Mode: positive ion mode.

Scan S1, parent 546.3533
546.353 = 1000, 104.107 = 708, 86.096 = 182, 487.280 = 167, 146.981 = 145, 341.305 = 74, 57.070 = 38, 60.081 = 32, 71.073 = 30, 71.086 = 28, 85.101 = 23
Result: Ion C26H54NNaO7P+, likely [M+Na]+ of C26H54NO7P; structure open. Class: Glycerophospholipids. RT 8.3 min.
Annotated peaks: 57.070 = C4H9+; 60.081 = C3H10N+; 86.096 = C5H12N+; 104.107 = C5H14NO+; 146.981 = C2H5NaO4P+; 341.305 = C21H41O3+; 487.280 = C23H45NaO7P+ loss of C3H9N; 546.353 = precursor

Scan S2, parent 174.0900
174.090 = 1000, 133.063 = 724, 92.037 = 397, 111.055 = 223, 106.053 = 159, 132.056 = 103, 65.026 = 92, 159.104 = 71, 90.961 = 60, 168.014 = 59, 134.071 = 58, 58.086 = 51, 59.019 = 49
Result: Small ions: 134.071 C7H8N3+, 132.056 C7H6N3+. RT 8.7 min.

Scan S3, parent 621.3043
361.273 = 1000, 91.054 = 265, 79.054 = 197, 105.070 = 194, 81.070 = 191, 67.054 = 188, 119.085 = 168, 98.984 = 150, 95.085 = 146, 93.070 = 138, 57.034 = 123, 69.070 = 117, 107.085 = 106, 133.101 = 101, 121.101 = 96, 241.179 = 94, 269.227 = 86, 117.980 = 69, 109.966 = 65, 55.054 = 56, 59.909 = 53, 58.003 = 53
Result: A weak lead: LPI 20:4, C29H49O12P, [M+H]+. RT 8.2 min.
Annotated peaks: 55.054 = C4H7+; 57.034 = C3H5O+; 67.054 = C5H7+; 69.070 = C5H9+; 79.054 = C6H7+; 81.070 = C6H9+; 91.054 = C7H7+; 93.070 = C7H9+; 95.085 = C7H11+; 98.984 = H4O4P+; 105.070 = C8H9+; 107.085 = C8H11+; 119.085 = C9H11+; 121.101 = C9H13+; 133.101 = C10H13+; 241.179 = C14H25O3+; 361.273 = C23H37O3+

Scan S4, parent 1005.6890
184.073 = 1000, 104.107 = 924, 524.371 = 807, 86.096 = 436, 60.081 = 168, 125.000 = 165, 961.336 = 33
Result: Small ions: 104.107 C5H14NO+, 86.096 C5H12N+, 60.081 C3H10N+. RT 8.3 min.

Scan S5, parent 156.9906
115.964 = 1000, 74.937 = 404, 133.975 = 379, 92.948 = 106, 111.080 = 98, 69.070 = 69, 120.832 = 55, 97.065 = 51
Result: Reads as inorganic or metal-containing ion. RT 8.3 min.

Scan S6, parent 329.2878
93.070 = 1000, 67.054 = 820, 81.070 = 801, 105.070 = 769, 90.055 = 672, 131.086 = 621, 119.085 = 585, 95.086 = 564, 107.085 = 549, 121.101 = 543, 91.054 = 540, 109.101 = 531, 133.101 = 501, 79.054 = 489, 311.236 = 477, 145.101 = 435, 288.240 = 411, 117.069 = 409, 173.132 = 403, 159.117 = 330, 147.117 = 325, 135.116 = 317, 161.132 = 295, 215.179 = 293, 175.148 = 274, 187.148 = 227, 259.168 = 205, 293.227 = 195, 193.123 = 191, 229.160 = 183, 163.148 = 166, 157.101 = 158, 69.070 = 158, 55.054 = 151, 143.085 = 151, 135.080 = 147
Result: [M+H]+ of C19H37NO3; a weak lead is Ala-C16:0, CCCCCCCCCCCCCCCC(=O)NC(C)C(=O)O or something close to it. What was isolated is the M+1 isotope of that ion. RT 8.6 min.

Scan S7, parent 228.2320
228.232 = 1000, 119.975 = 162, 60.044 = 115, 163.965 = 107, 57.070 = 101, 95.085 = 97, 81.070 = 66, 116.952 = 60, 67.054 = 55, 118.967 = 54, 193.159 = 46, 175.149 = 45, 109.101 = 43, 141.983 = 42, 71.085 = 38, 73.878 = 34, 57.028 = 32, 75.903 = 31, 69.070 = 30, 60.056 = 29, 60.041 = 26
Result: Tentative composition C14H30NO+. A better scan would help confirm this. RT 8.2 min.

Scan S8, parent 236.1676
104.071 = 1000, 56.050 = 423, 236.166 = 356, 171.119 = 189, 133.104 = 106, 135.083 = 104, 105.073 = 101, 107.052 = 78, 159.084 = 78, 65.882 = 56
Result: Ranked ion formulas (unconfirmed): C11H26NO2S+, score 0.78. The first would be C11H25NO2S as [M+H]+. Assuming C11H26NO2S+: main product ions: 171.119 C10H19S+, 159.084 C8H15OS+, 135.083 C6H15OS+, 133.104 C7H17S+, 107.052 C4H11OS+, 104.071 C4H10NO2+, 56.050 C3H6N+. RT 8.4 min.

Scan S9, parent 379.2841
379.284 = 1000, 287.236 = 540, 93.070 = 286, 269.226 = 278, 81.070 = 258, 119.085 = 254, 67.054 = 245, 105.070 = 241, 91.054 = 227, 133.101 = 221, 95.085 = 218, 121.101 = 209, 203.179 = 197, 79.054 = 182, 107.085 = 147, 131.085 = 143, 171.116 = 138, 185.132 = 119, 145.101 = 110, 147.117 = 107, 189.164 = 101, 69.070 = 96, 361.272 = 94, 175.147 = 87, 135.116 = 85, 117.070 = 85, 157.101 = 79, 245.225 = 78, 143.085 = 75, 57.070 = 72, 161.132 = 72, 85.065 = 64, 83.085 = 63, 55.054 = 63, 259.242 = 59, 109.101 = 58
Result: A weak lead: MG 20:4, C23H38O4, [M+H]+. RT 8.3 min.
Annotated peaks: 55.054 = C4H7+; 57.070 = C4H9+; 67.054 = C5H7+; 69.070 = C5H9+; 79.054 = C6H7+; 81.070 = C6H9+; 83.085 = C6H11+; 85.065 = C5H9O+; 91.054 = C7H7+; 93.070 = C7H9+; 95.085 = C7H11+; 105.070 = C8H9+; 107.085 = C8H11+; 109.101 = C8H13+; 117.070 = C9H9+; 119.085 = C9H11+; 121.101 = C9H13+; 131.085 = C10H11+; 133.101 = C10H13+; 135.116 = C10H15+; 143.085 = C11H11+; 145.101 = C11H13+; 147.117 = C11H15+; 157.101 = C12H13+; 161.132 = C12H17+; 171.116 = C13H15+; 175.147 = C13H19+; 185.132 = C14H17+; 189.164 = C14H21+; 203.179 = C15H23+; 245.225 = C18H29+; 259.242 = C19H31+; 269.226 = C20H29+; 287.236 = C20H31O+ loss of C3H8O3; 361.272 = C23H37O3+ loss of H2O; 379.284 = precursor

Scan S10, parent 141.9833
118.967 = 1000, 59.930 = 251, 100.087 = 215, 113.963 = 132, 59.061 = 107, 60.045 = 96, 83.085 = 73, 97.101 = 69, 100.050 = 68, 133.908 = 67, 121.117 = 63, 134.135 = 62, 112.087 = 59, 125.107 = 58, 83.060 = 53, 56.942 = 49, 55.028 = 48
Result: Reads as inorganic or metal-containing ion. RT 8.3 min.

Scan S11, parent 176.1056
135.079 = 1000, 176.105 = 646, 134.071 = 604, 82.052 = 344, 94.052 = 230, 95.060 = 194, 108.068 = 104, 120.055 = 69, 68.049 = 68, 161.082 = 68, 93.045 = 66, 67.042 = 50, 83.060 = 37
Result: Small ions: 161.082 C8H9N4+, 134.071 C7H8N3+, 120.055 C6H6N3+, 68.049 C4H6N+. RT 8.7 min.

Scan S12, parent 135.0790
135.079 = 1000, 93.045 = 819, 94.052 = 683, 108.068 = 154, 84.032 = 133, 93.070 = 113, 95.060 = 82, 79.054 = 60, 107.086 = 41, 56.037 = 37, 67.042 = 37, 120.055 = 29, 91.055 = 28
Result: Mass differences fit HCN to 108.068. Small ions: 107.086 C8H11+, 95.060 C5H7N2+, 93.070 C7H9+, 93.045 C5H5N2+, 79.054 C6H7+. RT 8.7 min.

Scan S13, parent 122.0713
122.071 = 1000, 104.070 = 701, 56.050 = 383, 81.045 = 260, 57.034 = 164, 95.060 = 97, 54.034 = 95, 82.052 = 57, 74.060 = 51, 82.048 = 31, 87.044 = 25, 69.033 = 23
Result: Mass differences fit HCN to 95.060. Small ions: 95.060 C5H7N2+, 81.045 C4H5N2+, 57.034 C3H5O+, 54.034 C3H4N+. RT 8.6 min.

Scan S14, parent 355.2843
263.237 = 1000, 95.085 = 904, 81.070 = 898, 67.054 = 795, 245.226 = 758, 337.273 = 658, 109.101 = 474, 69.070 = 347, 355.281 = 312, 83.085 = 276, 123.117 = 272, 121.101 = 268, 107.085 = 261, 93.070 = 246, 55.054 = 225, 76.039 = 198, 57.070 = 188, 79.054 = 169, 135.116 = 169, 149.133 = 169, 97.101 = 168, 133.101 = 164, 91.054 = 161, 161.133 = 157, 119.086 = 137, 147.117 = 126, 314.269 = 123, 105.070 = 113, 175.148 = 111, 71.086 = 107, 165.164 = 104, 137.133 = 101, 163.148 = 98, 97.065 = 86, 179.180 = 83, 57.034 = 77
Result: Ion C21H39O4+, likely [M+H]+ of C21H38O4; structure open. RT 8.4 min.
Annotated peaks: 55.054 = C4H7+; 57.034 = C3H5O+; 57.070 = C4H9+; 67.054 = C5H7+; 69.070 = C5H9+; 71.086 = C5H11+; 79.054 = C6H7+; 81.070 = C6H9+; 83.085 = C6H11+; 91.054 = C7H7+; 93.070 = C7H9+; 95.085 = C7H11+; 97.065 = C6H9O+; 97.101 = C7H13+; 105.070 = C8H9+; 107.085 = C8H11+; 109.101 = C8H13+; 119.086 = C9H11+; 121.101 = C9H13+; 123.117 = C9H15+; 133.101 = C10H13+; 135.116 = C10H15+; 137.133 = C10H17+; 147.117 = C11H15+; 149.133 = C11H17+; 161.133 = C12H17+; 163.148 = C12H19+; 165.164 = C12H21+; 175.148 = C13H19+; 179.180 = C13H23+; 245.226 = C18H29+; 263.237 = C18H31O+ loss of C3H8O3; 337.273 = C21H37O3+ loss of H2O; 355.281 = precursor

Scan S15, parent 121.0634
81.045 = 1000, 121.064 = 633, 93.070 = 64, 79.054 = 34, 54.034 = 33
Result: Small ions: 93.070 C7H9+, 81.045 C4H5N2+. RT 8.7 min.

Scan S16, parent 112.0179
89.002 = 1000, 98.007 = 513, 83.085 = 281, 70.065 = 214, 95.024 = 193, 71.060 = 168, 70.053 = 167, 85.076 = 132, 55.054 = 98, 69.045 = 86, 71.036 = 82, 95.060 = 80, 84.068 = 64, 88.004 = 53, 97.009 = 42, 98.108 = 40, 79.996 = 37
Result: Not annotated. RT 8.6 min.

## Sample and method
Organism or sample type: Mus musculus
Mass spectrometer: Q Exactive
Data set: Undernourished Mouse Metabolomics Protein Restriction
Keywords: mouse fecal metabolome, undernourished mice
